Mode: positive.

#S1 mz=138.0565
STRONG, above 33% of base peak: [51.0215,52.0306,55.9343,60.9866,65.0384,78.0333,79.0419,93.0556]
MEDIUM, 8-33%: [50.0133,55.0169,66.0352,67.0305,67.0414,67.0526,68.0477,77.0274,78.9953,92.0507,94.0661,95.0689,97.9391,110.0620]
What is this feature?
Mass differences fit CO to 110.0620, CO2 to 94.0661, CH2O2 to 92.0507. By mass alone: 94.0661 C6H8N+, 67.0305 C3H3N2+, 66.0352 C4H4N+. No confident formula. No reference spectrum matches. Observed at 0.1 min.

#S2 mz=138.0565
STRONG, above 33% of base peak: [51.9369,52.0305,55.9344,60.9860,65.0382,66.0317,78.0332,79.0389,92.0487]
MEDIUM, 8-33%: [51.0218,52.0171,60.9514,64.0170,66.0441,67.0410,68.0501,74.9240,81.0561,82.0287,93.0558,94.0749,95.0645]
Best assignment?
By mass alone: 82.0287 C4H4NO+, 68.0501 C4H6N+. No confident formula. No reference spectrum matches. Observed at 0.1 min.

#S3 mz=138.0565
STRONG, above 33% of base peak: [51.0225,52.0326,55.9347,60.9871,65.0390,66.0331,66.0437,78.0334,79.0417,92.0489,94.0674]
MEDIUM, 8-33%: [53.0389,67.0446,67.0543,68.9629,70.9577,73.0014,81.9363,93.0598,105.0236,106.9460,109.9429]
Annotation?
Mass differences fit CO2 to 94.0674. By mass alone: 67.0543 C5H7+, 65.0390 C5H5+, 53.0389 C4H5+. No confident formula. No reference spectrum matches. Observed at 0.1 min.

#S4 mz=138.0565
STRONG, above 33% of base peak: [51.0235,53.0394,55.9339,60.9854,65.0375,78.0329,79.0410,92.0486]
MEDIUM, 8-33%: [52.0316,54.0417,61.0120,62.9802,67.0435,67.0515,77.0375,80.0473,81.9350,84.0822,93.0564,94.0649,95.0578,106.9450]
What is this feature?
By mass alone: 94.0649 C6H8N+, 53.0394 C4H5+, 51.0235 C4H3+. No confident formula. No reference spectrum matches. Observed at 0.1 min.

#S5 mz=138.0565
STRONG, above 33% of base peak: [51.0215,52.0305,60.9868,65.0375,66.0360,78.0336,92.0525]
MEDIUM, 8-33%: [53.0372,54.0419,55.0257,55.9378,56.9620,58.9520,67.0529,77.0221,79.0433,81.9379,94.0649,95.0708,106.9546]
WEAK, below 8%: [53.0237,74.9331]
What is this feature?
Mass differences fit CH2O2 to 92.0525. By mass alone: 94.0649 C6H8N+, 78.0336 C5H4N+. No confident formula. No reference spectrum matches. Observed at 0.1 min.

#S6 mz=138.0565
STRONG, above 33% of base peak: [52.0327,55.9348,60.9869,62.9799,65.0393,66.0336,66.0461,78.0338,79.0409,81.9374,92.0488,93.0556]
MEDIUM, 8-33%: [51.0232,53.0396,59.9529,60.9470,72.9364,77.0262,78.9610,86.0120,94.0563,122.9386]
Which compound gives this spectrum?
By mass alone: 78.0338 C5H4N+, 65.0393 C5H5+, 53.0396 C4H5+, 51.0232 C4H3+. No confident formula. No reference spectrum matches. Observed at 0.1 min.

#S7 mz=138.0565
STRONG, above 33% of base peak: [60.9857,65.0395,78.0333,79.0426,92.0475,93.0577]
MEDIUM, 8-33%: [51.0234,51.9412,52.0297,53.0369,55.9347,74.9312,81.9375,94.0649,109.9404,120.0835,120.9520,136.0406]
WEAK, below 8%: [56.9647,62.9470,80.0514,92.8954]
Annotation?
By mass alone: 94.0649 C6H8N+, 65.0395 C5H5+, 51.0234 C4H3+. No confident formula. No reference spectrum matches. Observed at 0.1 min.

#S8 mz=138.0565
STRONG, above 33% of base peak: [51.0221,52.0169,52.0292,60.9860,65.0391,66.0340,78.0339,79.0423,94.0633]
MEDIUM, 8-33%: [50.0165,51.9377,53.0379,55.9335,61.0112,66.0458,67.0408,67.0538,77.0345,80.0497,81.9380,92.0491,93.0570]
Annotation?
By mass alone: 80.0497 C5H6N+, 78.0339 C5H4N+, 66.0340 C4H4N+, 65.0391 C5H5+. No confident formula. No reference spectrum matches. Observed at 0.2 min.

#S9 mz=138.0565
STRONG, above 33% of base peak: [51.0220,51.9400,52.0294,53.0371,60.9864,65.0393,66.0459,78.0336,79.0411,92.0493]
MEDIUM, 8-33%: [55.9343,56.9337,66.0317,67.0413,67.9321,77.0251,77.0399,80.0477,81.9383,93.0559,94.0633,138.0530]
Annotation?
By mass alone: 92.0493 C6H6N+, 65.0393 C5H5+. No confident formula. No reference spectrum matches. Observed at 0.2 min.

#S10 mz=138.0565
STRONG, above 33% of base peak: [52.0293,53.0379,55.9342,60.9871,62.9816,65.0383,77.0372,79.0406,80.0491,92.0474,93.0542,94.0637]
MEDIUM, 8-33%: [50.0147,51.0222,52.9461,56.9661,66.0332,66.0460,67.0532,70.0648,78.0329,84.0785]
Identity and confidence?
No confident formula. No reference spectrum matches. Observed at 0.2 min.

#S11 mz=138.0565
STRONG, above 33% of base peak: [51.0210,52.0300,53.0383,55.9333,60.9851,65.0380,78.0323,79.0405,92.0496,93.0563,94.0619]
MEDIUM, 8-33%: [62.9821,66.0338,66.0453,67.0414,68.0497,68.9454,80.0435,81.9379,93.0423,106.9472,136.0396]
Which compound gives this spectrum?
By mass alone: 92.0496 C6H6N+, 68.0497 C4H6N+, 66.0338 C4H4N+. No confident formula. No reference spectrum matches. Observed at 0.2 min.

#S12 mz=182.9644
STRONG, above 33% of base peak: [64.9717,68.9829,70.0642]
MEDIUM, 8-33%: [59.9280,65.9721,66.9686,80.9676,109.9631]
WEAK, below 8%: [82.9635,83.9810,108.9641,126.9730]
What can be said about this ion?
Likely inorganic or metal-containing ion. Observed at 0.3 min.

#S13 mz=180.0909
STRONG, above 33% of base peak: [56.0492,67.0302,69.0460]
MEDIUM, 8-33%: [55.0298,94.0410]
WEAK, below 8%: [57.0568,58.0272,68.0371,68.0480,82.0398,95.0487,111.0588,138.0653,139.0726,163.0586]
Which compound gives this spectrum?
By mass alone: 69.0460 C3H5N2+, 67.0302 C3H3N2+, 56.0492 C3H6N+. No confident formula. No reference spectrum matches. Observed at 0.3 min.

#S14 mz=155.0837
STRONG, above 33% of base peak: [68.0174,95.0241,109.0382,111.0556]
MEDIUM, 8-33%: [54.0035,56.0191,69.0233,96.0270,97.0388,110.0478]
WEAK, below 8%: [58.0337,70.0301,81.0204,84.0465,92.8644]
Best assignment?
By mass alone: 111.0556 C5H7N2O+, 70.0301 C3H4NO+. No confident formula. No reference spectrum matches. Observed at 0.3 min.

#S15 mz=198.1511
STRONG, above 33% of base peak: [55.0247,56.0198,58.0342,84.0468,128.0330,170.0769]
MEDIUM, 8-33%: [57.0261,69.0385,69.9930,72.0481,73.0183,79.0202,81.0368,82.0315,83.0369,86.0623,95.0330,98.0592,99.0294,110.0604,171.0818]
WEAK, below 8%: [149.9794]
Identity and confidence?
No confident formula. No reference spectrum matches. Observed at 0.5 min.

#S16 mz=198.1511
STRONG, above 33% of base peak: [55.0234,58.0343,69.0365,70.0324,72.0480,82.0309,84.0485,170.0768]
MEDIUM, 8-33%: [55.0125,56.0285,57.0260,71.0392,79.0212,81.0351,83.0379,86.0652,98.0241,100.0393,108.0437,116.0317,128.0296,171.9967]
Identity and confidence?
By mass alone: 98.0241 C4H4NO2+. No confident formula. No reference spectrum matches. Observed at 0.5 min.

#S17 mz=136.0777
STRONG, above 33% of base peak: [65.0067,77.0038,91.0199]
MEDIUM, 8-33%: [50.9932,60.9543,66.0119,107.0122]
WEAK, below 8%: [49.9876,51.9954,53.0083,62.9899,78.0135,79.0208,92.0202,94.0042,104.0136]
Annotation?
Mass differences fit C2H7N to 91.0199, C3H9N to 77.0038. No confident formula. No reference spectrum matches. Observed at 0.6 min.

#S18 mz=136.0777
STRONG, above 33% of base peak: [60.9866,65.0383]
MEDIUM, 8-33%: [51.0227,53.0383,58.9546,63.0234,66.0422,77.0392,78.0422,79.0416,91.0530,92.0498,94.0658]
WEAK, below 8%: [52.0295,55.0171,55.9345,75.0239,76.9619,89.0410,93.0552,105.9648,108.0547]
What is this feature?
By mass alone: 94.0658 C6H8N+, 92.0498 C6H6N+, 77.0392 C6H5+, 63.0234 C5H3+. No confident formula. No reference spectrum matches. Observed at 0.6 min.

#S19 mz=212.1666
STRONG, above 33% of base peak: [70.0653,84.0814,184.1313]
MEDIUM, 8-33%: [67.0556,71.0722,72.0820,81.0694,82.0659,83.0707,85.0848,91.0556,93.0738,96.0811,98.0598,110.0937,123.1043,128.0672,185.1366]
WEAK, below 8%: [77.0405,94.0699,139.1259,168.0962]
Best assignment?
By mass alone: 96.0811 C6H10N+, 84.0814 C5H10N+, 82.0659 C5H8N+, 72.0820 C4H10N+, 70.0653 C4H8N+, 67.0556 C5H7+. Often a marker: 84.0814 (lysine or pipecolate immonium), 70.0653 (proline immonium); isomers are possible. No confident formula. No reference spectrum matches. Observed at 0.6 min.

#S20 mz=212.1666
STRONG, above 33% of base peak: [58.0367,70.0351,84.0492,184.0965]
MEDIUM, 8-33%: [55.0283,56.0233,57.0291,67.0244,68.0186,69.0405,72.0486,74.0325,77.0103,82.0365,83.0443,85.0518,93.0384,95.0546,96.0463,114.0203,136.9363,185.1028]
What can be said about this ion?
No confident formula. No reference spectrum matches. Observed at 0.6 min.

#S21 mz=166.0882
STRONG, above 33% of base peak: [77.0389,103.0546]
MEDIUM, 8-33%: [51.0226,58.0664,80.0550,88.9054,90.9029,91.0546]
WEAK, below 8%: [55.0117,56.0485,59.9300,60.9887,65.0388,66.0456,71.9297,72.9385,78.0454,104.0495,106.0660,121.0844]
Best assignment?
By mass alone: 106.0660 C7H8N+, 103.0546 C8H7+, 91.0546 C7H7+, 77.0389 C6H5+, 65.0388 C5H5+, 58.0664 C3H8N+. Often a marker: 91.0546 (benzyl or tropylium); isomers are possible. No confident formula. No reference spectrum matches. Observed at 0.7 min.

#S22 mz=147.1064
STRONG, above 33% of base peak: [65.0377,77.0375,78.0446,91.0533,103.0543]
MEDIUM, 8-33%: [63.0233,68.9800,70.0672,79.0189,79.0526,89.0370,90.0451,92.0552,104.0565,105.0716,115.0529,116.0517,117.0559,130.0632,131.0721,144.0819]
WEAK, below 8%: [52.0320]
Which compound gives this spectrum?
No confident formula. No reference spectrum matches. Observed at 0.8 min.

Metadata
Organism listed for the study: Marine sponges, algae and tunicates
Study design: The study prioritised one sponge extract containing a new alkaloid family.
Sample metadata: extract: n-BuOH partition of EtOH extract; method: UPLC-QTOF MS/MS, Agilent 6545; material: marine sponge n-BuOH extract
Title: Marine Specimens Lab
